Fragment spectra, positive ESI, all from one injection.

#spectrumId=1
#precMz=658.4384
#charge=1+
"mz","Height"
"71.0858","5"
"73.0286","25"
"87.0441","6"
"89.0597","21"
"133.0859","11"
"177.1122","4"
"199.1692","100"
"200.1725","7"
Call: By mass alone: 89.0597 C4H9O2+, 87.0441 C4H7O2+, 73.0286 C3H5O2+, 71.0858 C5H11+. Tentative formulas, best first: C31H64NO13+ (93% of fragment height). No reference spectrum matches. Eluted at 6.4 min.

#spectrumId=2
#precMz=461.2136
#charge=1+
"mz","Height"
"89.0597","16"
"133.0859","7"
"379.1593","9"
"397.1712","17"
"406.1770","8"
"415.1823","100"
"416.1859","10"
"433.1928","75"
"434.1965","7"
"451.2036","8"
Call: By mass alone: 89.0597 C4H9O2+. No confident formula. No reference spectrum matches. Eluted at 6.0 min.

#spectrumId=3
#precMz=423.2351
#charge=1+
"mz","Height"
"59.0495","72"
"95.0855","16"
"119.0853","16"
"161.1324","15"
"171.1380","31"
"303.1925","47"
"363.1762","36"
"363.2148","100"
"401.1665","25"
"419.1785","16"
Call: Mass differences fit C2H4O2 to 363.2148. By mass alone: 171.1380 C10H19O2+, 161.1324 C12H17+, 119.0853 C9H11+, 95.0855 C7H11+, 59.0495 C3H7O+. Tentative formulas, best first: C21H36NaO7+ (90% of fragment height). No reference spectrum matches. Eluted at 5.8 min.

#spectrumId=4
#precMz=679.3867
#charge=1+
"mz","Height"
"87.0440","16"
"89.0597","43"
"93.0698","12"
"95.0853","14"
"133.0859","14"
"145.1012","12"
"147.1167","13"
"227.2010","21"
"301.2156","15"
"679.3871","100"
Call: By mass alone: 147.1167 C11H15+, 145.1012 C11H13+, 95.0853 C7H11+, 93.0698 C7H9+, 89.0597 C4H9O2+, 87.0440 C4H7O2+. Tentative formulas, best first: C33H59O14+ (93% of fragment height). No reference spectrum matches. Eluted at 5.7 min.

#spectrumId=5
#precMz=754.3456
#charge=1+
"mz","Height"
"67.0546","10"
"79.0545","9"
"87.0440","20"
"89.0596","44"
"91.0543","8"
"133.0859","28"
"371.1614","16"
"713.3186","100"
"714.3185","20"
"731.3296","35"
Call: By mass alone: 91.0543 C7H7+, 89.0596 C4H9O2+, 87.0440 C4H7O2+, 79.0545 C6H7+, 67.0546 C5H7+. No confident formula. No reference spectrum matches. Eluted at 5.8 min.

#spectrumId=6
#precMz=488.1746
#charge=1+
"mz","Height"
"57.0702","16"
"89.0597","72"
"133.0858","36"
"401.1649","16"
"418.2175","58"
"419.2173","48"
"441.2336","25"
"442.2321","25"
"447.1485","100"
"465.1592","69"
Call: By mass alone: 89.0597 C4H9O2+, 57.0702 C4H9+. No confident formula. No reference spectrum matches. Eluted at 6.1 min.

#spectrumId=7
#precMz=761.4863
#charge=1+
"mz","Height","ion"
"57.0703","5","C4H9+"
"87.0440","5","C4H7O2+"
"89.0597","25","C4H9O2+"
"133.0859","11",""
"171.1378","100","C10H19O2+"
"172.1413","5",""
"241.1796","6","C14H25O3+"
Call: [M+H]+ of C36H72O16; best candidate, uncertain: CCCCCCCC(=O)OCCOCCOCCOCCOCCOCCOCCOCCOCCOCCOCCOCCOCCOCCO. Confidence 0.68. Eluted at 5.3 min.
Ranked candidates for C36H72O16 [M+H]+: 0.68 CCCCCCCC(=O)OCCOCCOCCOCCOCCOCCOCCOCCOCCOCCOCCOCCOCCOCCO; 0.06 CCCCC(CC)C(=O)OCCOCCOCCOCCOCCOCCOCCOCCOCCOCCOCCOCCOCCOCCO; 0.26 not listed

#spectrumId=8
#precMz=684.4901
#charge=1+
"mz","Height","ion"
"71.0858","6","C5H11+"
"87.0441","4","C4H7O2+"
"89.0597","26","C4H9O2+"
"133.0859","15",""
"177.1122","4","C8H17O4+"
"297.2419","100","C18H33O3+"
"298.2450","10",""
Call: Ion C34H70NO12+, likely [M+NH4]+ of C34H66O12; structure open. Confidence 0.79. Eluted at 6.3 min.

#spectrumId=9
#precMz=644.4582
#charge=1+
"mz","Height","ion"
"57.0703","5","C4H9+"
"71.0859","5","C5H11+"
"73.0287","7","C3H5O2+"
"87.0442","10","C4H7O2+"
"89.0598","39","C4H9O2+"
"133.0860","22",""
"177.1122","7","C8H17O4+"
"213.1850","100","C13H25O2+"
"214.1884","8",""
"282.2508","6",""
Call: Ion C31H66NO12+, likely [M+NH4]+ of C31H62O12; structure open. Confidence 0.88. Eluted at 6.3 min.
Ranked candidates for C31H62O12 [M+NH4]+: 0.20 CCCCCCCCCCC(=O)OCCOCCOCCOCCOCCOCCOCCOCCOCCOCCO (in silico); 0.80 not listed

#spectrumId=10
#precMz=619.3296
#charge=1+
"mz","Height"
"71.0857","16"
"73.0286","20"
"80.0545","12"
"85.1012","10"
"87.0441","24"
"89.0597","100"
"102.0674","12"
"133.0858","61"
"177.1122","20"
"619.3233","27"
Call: By mass alone: 89.0597 C4H9O2+, 87.0441 C4H7O2+, 85.1012 C6H13+, 73.0286 C3H5O2+, 71.0857 C5H11+. Tentative formulas, best first: C34H51O8S+ (88% of fragment height); C30H51O13+ (88% of fragment height). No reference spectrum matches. Eluted at 6.0 min.

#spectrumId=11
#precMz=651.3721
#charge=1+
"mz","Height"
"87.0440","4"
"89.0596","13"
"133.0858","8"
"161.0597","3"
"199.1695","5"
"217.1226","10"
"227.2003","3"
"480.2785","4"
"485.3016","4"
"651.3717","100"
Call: By mass alone: 89.0596 C4H9O2+, 87.0440 C4H7O2+. No confident formula. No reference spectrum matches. Eluted at 5.9 min.

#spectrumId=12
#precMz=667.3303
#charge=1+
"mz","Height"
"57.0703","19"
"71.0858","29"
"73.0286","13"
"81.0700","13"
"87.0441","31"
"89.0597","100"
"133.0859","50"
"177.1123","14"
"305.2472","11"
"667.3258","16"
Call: By mass alone: 89.0597 C4H9O2+, 87.0441 C4H7O2+, 81.0700 C6H9+, 73.0286 C3H5O2+, 71.0858 C5H11+, 57.0703 C4H9+. Tentative formulas, best first: C34H51O13+ (96% of fragment height). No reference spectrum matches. Eluted at 6.3 min.

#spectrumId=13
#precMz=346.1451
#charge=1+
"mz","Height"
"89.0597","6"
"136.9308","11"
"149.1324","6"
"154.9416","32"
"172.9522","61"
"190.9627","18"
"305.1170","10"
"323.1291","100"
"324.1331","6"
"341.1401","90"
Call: By mass alone: 149.1324 C11H17+, 89.0597 C4H9O2+. No confident formula. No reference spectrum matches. Eluted at 5.4 min.

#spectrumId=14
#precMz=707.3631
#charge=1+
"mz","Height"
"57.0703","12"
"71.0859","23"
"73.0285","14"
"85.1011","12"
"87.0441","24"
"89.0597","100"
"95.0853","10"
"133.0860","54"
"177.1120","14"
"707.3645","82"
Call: Tentative formulas, best first: C37H55O13+ (87% of fragment height). If right, neutral C37H54O13, [M+H]+. Assuming C37H55O13+: fragments: 177.1120 C8H17O4+, 95.0853 C7H11+, 89.0597 C4H9O2+, 87.0441 C4H7O2+, 85.1011 C6H13+, 73.0285 C3H5O2+, 71.0859 C5H11+, 57.0703 C4H9+. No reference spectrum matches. Eluted at 6.0 min.

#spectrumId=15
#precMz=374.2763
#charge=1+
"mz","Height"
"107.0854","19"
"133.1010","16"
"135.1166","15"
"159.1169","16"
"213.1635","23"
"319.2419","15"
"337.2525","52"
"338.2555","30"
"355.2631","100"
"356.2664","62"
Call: Composition C24H37O3+; not identified further. The selected precursor is its M+1 isotope peak. Confidence 0.97. Eluted at 5.7 min.

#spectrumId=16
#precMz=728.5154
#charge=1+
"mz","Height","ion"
"71.0858","5","C5H11+"
"87.0441","7","C4H7O2+"
"89.0597","31","C4H9O2+"
"133.0859","16",""
"177.1121","4","C8H17O4+"
"297.2418","100","C18H33O3+"
"298.2449","9",""
Call: Ion C36H74NO13+, likely [M+NH4]+ of C36H70O13; structure open. Confidence 0.82. Eluted at 6.3 min.
Ranked candidates for C36H70O13 [M+NH4]+: 0.08 O=CCCCCCCCCCCCCCCC(=O)OCCOCCOCCOCCOCCOCCOCCOCCOCCOCCO (in silico); 0.03 O=C(O)CCCCCCCCCCCCCCCCC(=O)OCCOCCOCCOCCOCCOCCOCCOCCOCCO (in silico); 0.89 not listed

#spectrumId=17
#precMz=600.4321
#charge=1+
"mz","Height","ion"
"89.0597","21","C4H9O2+"
"133.0859","12",""
"213.1849","100","C13H25O2+"
"214.1882","6",""
Call: Ion C29H62NO11+, likely [M+NH4]+ of C29H58O11; structure open. Confidence 0.89. Eluted at 6.2 min.
Ranked candidates for C29H58O11 [M+NH4]+: 0.19 CCCCCCCCCCC(=O)OCCOCCOCCOCCOCCOCCOCCOCCOCCO (in silico); 0.81 not listed

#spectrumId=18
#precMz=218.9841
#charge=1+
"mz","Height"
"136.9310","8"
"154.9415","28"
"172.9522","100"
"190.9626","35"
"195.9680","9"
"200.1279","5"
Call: Likely inorganic or metal-containing ion. Confidence 0.80. Eluted at 5.4 min.

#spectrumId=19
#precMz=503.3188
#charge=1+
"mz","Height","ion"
"57.0703","14","C4H9+"
"69.0701","10","C5H9+"
"73.0286","10","C3H5O2+"
"87.0441","19","C4H7O2+"
"89.0597","63","C4H9O2+"
"133.0858","33",""
"415.1823","48",""
"416.1844","25",""
"485.3085","44","C24H46NaO8+ loss of H2O"
"503.3185","100","C24H48NaO9+ precursor"
Call: Tentative composition C24H48NaO9+. This scan alone may not settle the call. Confidence 0.70. Eluted at 6.3 min.
Ranked candidates for C24H48O9 [M+Na]+: 0.28 CCCCCCCCCCOCCOCCOCCOCCOCCOCCOCC(=O)O; 0.72 not listed

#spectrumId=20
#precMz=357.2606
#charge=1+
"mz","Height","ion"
"69.0337","9","C4H5O+"
"79.0543","5","C6H7+"
"81.0700","10","C6H9+"
"93.0698","8","C7H9+"
"95.0854","15","C7H11+"
"107.0854","10","C8H11+"
"121.1011","11","C9H13+"
"135.1167","7","C10H15+"
"177.1635","11","C13H21+"
"357.2610","100","C18H38NaO5+ precursor"
Call: Tentatively 2-[2-[2-(2-decoxyethoxy)ethoxy]ethoxy]ethanol, CCCCCCCCCCOCCOCCOCCOCCO or a related isomer (C18H38O5, [M+Na]+). Likely class: Organooxygen compounds. Another ion of the same compound would help confirm this. Confidence 0.62. Eluted at 6.1 min.

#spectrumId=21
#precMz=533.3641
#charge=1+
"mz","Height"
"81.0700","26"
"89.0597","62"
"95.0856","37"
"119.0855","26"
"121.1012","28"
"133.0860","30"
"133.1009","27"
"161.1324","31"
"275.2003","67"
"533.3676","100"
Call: By mass alone: 161.1324 C12H17+, 121.1012 C9H13+, 119.0855 C9H11+, 95.0856 C7H11+, 89.0597 C4H9O2+, 81.0700 C6H9+. No confident formula. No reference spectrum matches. Eluted at 6.1 min.

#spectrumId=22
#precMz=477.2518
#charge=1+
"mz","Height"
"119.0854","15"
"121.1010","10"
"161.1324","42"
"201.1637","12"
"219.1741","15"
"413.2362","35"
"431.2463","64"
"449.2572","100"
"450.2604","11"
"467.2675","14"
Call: Mass differences fit CO to 449.2572, CH2O2 to 431.2463, CH2O2 + H2O to 413.2362. By mass alone: 161.1324 C12H17+, 121.1010 C9H13+, 119.0854 C9H11+. Tentative formulas, best first: C25H38N2O5P+ (81% of fragment height). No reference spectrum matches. Eluted at 5.7 min.

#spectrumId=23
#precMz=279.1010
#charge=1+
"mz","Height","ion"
"81.0700","7","C6H9+"
"95.0855","8",""
"167.0855","49","C13H11+"
"178.0775","6",""
"179.0850","10","C14H11+"
"195.0804","54","C14H11O+ loss of C4H4O2"
"204.0435","12",""
"223.0754","100","C15H11O2+ loss of C3H4O"
"233.0593","17","C16H9O2+ loss of C2H6O"
"251.0701","48","C16H11O3+ loss of C2H4"
Call: Ion C18H15O3+, likely [M+H]+ of C18H14O3; structure open. Confidence 0.80. Eluted at 6.2 min.
Ranked candidates for C18H14O3 [M+H]+: 0.10 2-ethoxy-3-phenylnaphthalene-1,4-dione, CCOC1=C(c2ccccc2)C(=O)c2ccccc2C1=O; 0.03 2-ethoxy-6-phenylnaphthalene-1,4-dione, CCOC1=CC(=O)c2cc(-c3ccccc3)ccc2C1=O; 0.87 not listed

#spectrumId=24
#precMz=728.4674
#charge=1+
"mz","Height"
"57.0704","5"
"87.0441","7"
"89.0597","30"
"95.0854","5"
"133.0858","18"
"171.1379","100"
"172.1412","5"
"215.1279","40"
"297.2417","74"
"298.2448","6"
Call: By mass alone: 171.1379 C10H19O2+, 89.0597 C4H9O2+, 87.0441 C4H7O2+, 57.0704 C4H9+. Tentative formulas, best first: C37H66N3O11+ (93% of fragment height). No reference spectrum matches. Eluted at 6.2 min.

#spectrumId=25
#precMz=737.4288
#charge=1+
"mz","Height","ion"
"67.0544","8","C5H7+"
"79.0542","10","C6H7+"
"81.0699","7","C6H9+"
"87.0439","13","C4H7O2+"
"89.0597","30","C4H9O2+"
"131.0856","7","C10H11+"
"133.0857","15",""
"275.1087","7","C10H20NaO7+"
"319.1346","7",""
"737.4275","100","C34H66NaO15+ precursor"
Call: [M+Na]+ of C34H66O15; best candidate, uncertain: CCCCCCCCCC(=O)OCCOCCOCCOCCOCCOCCOCCOCCOCCOCCOCCOCC(=O)O. Likely class: Carboxylic acids and derivatives. Another ion of the same compound would help confirm this. Confidence 0.51. Eluted at 6.0 min.

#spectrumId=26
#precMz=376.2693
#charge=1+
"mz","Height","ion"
"81.0700","20","C6H9+"
"95.0854","90","C7H11+"
"109.1012","66","C8H13+"
"119.0855","39","C9H11+"
"121.1014","16","C9H13+"
"135.1166","18","C10H15+"
"191.1796","19","C14H23+"
"199.1695","15","C12H23O2+"
"227.2008","100","C14H27O2+"
"269.2129","17",""
Call: Ion C19H38NO6+, likely [M+NH4]+ of C19H34O6; structure open. Confidence 0.79. Eluted at 5.9 min.

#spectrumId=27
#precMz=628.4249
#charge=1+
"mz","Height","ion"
"69.0701","6","C5H9+"
"87.0441","7","C4H7O2+"
"89.0597","35","C4H9O2+"
"127.0753","9","C7H11O2+"
"133.0859","20",""
"153.1273","12","C10H17O+"
"177.1119","6","C8H17O4+"
"197.1534","100","C12H21O2+"
"198.1566","5",""
"241.1794","29","C14H25O3+"
Call: Ion C30H62NO12+, likely [M+NH4]+ of C30H58O12; structure open. Confidence 0.85. Eluted at 5.6 min.
Ranked candidates for C30H58O12 [M+NH4]+: 0.13 C=CCCCCCCCC(=O)OCCOCCOCCOCCOCCOCCOCCOCCOCCOCCO (in silico); 0.87 not listed

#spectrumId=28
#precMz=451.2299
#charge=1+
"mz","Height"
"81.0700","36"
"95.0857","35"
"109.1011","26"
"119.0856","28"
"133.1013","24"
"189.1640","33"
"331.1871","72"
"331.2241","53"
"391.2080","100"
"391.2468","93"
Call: Mass differences fit C2H4O2 to 391.2080. By mass alone: 119.0856 C9H11+, 109.1011 C8H13+, 95.0857 C7H11+, 81.0700 C6H9+. Tentative formulas, best first: C22H36NaO8+ (100% of fragment height). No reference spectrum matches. Eluted at 6.3 min.

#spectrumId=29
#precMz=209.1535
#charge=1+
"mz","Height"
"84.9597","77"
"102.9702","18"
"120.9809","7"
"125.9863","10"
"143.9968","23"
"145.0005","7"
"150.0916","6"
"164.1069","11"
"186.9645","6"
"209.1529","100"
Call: Tentative composition C13H21O2+. This scan alone may not settle the call. Much of the strong signal is not assigned to this ion. Eluted at 5.6 min.

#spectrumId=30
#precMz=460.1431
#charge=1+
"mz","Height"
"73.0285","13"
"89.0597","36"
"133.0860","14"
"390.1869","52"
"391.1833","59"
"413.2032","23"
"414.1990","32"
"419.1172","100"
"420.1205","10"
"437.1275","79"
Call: By mass alone: 89.0597 C4H9O2+, 73.0285 C3H5O2+. No confident formula. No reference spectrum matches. Eluted at 5.6 min.

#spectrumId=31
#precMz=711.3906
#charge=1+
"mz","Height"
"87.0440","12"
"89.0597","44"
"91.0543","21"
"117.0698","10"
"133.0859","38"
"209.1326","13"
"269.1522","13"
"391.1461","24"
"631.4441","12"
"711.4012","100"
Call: By mass alone: 117.0698 C9H9+, 91.0543 C7H7+, 89.0597 C4H9O2+, 87.0440 C4H7O2+. No confident formula. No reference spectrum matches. Eluted at 5.3 min.

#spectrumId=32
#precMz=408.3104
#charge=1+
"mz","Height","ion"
"213.1636","6","C16H21+"
"289.1766","6",""
"319.2415","9","C24H31+ loss of H11NO4"
"337.2520","40","C24H33O+ loss of H9NO3"
"338.2556","6",""
"349.1985","15",""
"355.2630","100","C24H35O2+ loss of 2 H2O + NH3"
"356.2665","13",""
"373.2735","34","C24H37O3+ loss of H2O + NH3"
"408.3108","6","C24H42NO4+ precursor"
Call: Tentatively 7alpha-hydroxy-3-oxo-5beta-cholan-24-oate, CC(CCC(=O)O)C1CCC2C3C(O)CC4CC(=O)CCC4(C)C3CCC12C or a related isomer (C24H38O4, [M+NH4]+). Confidence 0.67. Eluted at 5.7 min.
Ranked candidates for C24H38O4 [M+NH4]+: 0.30 Apocholic acid, CC(CCC(=O)O)C1CCC2=C3CCC4CC(O)CCC4(C)C3CC(O)C21C; 0.12 7alpha-hydroxy-3-oxo-5beta-cholan-24-oate, CC(CCC(=O)O)C1CCC2C3C(O)CC4CC(=O)CCC4(C)C3CCC12C; 0.58 not listed

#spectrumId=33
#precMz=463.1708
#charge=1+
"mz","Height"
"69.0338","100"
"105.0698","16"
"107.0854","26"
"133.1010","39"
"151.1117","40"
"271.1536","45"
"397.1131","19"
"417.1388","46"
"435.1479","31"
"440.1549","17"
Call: By mass alone: 151.1117 C10H15O+, 107.0854 C8H11+, 105.0698 C8H9+, 69.0338 C4H5O+. No confident formula. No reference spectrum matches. Eluted at 5.8 min.

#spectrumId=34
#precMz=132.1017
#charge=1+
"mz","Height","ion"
"56.9652","5",""
"69.0702","5","C5H9+ loss of CH5NO2"
"79.0180","5",""
"86.0965","100","C5H12N+ loss of CH2O2"
"88.0042","11",""
"88.0231","20",""
"89.0019","6",""
"97.0095","6",""
"97.0284","5",""
Call: Tentatively Leucine, CC(C)CC(N)C(=O)O or a related isomer (C6H13NO2, [M+H]+). Confidence 0.50. Eluted at 6.2 min.
Ranked candidates for C6H13NO2 [M+H]+: 0.50 Leucine, CC(C)CC(N)C(=O)O; 0.08 Isoleucine, CCC(C)C(N)C(=O)O; 0.03 Norleucine, CCCCC(N)C(=O)O; 0.39 not listed

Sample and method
Organism or sample type: Homo sapiens
Acquired on: Q Exactive
Study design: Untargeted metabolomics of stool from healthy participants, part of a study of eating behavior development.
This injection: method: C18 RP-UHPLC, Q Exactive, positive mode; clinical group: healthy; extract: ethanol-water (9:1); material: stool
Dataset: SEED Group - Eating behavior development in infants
